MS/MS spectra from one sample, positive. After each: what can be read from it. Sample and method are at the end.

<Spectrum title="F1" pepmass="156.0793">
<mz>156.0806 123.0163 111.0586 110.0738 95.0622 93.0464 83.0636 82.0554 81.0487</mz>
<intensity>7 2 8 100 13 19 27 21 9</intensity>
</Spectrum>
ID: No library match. Candidate ion formulas, none certain: C4H15NO3P+ (45% of fragment height). Precursor loses CH2O2 to 110.0738. Observed at 16 s.

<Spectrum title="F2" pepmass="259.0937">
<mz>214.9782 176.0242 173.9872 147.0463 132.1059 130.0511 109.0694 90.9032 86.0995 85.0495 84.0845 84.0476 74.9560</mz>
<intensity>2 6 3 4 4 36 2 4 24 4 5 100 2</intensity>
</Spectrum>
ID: Ion formula C10H15N2O6+; adduct and structure open. A better scan would help confirm this. Some main peaks are unassigned, so the spectrum may be mixed. Observed at 25 s.

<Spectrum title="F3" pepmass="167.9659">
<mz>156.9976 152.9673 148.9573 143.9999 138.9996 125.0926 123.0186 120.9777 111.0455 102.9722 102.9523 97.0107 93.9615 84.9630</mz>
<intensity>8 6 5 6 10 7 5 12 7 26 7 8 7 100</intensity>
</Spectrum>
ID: Likely inorganic or metal-containing ion. A better scan would help confirm this. Confidence 0.78. Observed at 37 s.

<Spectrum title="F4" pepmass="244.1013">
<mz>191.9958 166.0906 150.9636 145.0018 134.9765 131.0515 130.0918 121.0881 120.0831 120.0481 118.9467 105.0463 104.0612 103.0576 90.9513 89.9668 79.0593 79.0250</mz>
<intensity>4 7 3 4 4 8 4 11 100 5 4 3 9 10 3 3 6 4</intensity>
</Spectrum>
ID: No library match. Candidate ion formulas, none certain: C11H18NO3S+ (52% of fragment height). Observed at 48 s.

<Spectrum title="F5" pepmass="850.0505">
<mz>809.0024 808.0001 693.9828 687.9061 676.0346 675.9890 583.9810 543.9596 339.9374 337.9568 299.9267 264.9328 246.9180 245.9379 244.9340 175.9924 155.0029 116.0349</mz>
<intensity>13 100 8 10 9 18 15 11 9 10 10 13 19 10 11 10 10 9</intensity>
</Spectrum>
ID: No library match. No confident formula. Precursor loses C3H6 to 808.0001. By mass alone: 116.0349 C4H6NO3+. Observed at 71 s.

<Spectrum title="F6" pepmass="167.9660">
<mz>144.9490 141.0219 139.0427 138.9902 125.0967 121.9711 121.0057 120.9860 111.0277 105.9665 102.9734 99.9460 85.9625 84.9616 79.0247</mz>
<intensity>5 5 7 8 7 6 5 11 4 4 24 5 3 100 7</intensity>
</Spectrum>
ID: Likely inorganic or metal-containing ion. Confidence 0.80. Observed at 85 s.

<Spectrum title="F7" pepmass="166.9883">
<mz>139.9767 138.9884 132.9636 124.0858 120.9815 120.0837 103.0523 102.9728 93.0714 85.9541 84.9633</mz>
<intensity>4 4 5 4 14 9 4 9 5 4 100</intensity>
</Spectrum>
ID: Likely inorganic or metal-containing ion. Confidence 0.80. Observed at 90 s.

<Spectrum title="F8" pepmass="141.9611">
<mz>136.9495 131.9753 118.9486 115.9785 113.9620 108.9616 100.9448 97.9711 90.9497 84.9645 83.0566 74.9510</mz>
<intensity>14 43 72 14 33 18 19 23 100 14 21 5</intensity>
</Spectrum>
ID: Likely inorganic or metal-containing ion. Confidence 0.80. Observed at 126 s.

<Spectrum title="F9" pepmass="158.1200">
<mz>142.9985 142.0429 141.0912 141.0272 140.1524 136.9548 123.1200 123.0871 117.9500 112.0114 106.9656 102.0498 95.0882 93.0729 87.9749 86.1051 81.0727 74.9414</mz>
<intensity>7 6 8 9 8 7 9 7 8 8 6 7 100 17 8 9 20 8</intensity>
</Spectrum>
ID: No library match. No confident formula. Observed at 139 s.

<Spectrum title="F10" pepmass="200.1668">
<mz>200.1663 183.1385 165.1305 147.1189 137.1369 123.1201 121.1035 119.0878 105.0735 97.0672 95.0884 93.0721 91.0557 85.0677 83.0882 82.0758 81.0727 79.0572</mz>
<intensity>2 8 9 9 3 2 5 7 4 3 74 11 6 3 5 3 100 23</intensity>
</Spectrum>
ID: Tentative composition C11H22NO2+. Some main peaks are unassigned, so the spectrum may be mixed. Observed at 146 s.

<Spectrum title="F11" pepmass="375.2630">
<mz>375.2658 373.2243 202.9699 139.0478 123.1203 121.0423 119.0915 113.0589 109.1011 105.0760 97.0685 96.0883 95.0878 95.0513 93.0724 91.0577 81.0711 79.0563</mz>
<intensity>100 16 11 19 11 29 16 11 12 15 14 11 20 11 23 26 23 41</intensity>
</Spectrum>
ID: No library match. No confident formula. By mass alone: 81.0711 C6H9+. Observed at 152 s.

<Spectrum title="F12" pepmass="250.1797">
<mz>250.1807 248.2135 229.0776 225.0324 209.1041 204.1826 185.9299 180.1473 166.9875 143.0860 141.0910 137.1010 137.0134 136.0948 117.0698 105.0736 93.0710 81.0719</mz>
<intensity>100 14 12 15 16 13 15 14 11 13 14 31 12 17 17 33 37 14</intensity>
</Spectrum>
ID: Tentative composition C15H24NO2+. Some main peaks are unassigned, so the spectrum may be mixed. Observed at 155 s.

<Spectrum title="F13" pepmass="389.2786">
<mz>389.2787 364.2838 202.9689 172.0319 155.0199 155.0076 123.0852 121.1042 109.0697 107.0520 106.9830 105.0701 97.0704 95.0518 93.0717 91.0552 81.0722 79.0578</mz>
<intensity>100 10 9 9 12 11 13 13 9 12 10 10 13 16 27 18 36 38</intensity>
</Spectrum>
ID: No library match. No confident formula. By mass alone: 105.0701 C8H9+, 91.0552 C7H7+. Observed at 155 s.

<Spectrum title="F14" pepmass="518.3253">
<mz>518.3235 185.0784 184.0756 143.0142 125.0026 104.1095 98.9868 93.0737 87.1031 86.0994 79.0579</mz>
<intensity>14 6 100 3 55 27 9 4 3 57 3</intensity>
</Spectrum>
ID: C26H49NO7P+; most likely C26H48NO7P as [M+H]+. No structure assigned. Confidence 0.76. Observed at 162 s.
Assigned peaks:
  518.3235: C26H49NO7P+ (precursor)
  184.0756: C12H10NO+

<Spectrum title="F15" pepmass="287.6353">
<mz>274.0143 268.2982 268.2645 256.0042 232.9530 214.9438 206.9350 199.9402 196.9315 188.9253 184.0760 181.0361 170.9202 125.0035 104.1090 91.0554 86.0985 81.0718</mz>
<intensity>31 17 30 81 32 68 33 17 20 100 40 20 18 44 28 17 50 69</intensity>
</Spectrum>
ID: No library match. No confident formula. Observed at 168 s.

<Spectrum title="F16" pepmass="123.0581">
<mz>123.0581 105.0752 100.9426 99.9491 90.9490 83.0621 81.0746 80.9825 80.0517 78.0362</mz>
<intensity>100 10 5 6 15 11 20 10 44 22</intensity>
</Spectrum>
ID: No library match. No confident formula. Precursor loses HNCO to 80.0517, CH3NO to 78.0362. Observed at 179 s.

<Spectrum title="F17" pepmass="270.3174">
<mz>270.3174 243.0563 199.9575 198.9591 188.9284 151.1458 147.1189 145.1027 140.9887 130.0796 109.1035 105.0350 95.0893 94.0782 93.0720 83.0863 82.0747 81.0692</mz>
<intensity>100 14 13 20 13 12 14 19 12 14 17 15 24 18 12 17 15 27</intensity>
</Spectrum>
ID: Tentative composition C18H40N+. This spectrum alone may not be enough to confirm it. Some main peaks are unassigned, so the spectrum may be mixed. Observed at 180 s.

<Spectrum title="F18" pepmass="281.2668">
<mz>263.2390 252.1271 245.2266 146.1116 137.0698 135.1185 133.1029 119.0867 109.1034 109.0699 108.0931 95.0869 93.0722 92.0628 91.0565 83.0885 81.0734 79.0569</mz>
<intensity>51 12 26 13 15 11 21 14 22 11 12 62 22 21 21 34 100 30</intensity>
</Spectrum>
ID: Tentative composition C18H34NO+. The selected precursor is its M+1 isotope peak. Observed at 181 s.

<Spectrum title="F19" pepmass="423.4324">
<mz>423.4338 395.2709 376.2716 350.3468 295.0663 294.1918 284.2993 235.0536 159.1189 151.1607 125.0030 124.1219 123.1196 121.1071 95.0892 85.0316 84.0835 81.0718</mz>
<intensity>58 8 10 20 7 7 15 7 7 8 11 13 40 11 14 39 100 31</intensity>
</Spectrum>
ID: Tentative composition C27H55N2O+. A better scan would help confirm this. Some main peaks are unassigned, so the spectrum may be mixed. Observed at 183 s.

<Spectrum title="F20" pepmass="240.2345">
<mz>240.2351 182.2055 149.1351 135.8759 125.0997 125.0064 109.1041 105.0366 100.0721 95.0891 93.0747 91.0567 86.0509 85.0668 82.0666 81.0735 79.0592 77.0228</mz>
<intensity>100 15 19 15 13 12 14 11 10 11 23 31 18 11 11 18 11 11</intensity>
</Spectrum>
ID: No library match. No confident formula. By mass alone: 82.0666 C5H8N+. Observed at 188 s.

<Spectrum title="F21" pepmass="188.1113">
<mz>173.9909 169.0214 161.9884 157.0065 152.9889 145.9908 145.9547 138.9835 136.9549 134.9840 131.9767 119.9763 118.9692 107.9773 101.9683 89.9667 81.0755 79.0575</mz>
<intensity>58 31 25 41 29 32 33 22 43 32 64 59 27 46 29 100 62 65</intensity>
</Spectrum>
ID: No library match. No confident formula. Observed at 206 s.

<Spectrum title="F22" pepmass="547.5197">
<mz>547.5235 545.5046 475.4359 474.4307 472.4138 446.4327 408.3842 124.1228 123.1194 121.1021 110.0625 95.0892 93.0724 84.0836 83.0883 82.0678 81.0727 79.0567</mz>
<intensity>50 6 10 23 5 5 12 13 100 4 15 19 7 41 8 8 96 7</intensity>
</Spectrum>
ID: Tentative composition C35H67N2O2+. Some main peaks are unassigned, so the spectrum may be mixed. Observed at 272 s.

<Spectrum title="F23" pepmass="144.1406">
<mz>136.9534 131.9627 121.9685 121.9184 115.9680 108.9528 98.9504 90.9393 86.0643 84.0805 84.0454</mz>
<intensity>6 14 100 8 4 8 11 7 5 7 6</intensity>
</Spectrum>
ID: Likely inorganic or metal-containing ion. Confidence 0.80. Observed at 273 s.

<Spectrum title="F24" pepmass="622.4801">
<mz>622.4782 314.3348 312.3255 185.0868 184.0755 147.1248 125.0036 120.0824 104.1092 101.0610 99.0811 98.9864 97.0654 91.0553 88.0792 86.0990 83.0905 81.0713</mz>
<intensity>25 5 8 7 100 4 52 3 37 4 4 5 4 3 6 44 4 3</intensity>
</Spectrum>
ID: Ion formula C33H69NO7P+; adduct and structure open. Likely class: Glycerophospholipids. Confidence 0.93. Observed at 278 s.
Assigned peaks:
  622.4782: C33H69NO7P+ (precursor)
  312.3255: C20H42NO+
  184.0755: C12H10NO+
  97.0654: C6H9O+

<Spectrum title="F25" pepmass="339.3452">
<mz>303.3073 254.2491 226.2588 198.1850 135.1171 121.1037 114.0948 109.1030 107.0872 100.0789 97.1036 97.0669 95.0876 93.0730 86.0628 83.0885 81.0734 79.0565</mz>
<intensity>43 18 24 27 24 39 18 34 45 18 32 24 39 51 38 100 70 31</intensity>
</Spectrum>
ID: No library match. No confident formula. By mass alone: 135.1171 C10H15+, 107.0872 C8H11+. Observed at 280 s.

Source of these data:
MS platform: maXis
Sample metadata: run type: pooled QC
Project: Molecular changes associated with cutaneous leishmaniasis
